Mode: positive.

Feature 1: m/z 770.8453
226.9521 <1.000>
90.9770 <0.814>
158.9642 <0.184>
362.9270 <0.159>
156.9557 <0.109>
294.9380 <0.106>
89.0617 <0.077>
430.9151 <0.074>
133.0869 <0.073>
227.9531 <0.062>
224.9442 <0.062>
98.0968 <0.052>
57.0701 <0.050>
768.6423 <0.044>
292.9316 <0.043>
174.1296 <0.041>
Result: Likely salt cluster ion: C8H15O23P2Na10+. Estimated probability 0.74. Elutes at 22.6 min.

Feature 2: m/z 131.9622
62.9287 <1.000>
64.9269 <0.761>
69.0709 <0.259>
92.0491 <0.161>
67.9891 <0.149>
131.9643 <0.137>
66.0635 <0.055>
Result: Reads as inorganic or metal-containing ion. Estimated probability 0.80. Elutes at 22.6 min.

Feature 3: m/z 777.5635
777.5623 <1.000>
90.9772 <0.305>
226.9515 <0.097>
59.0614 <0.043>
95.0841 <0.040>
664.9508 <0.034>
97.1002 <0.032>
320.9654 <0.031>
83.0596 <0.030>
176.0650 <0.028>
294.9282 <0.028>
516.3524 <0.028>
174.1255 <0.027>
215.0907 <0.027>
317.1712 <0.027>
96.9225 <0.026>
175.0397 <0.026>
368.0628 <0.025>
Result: Best ion formula, uncertain: C42H82O10P+. Elutes at 22.6 min.

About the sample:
Organism: Pseudomonas aeruginosa
MS platform: timsTOF Pro
Preparation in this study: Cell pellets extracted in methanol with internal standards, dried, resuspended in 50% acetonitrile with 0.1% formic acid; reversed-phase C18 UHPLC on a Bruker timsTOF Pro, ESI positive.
Sample metadata: medium: LB medium; strain: isolate MHH17546; material: bacterial cell pellet; method: reversed-phase C18 LC-MS, ESI positive, timsTOF Pro; extract: methanol; time: grown to OD600 about 2
Study: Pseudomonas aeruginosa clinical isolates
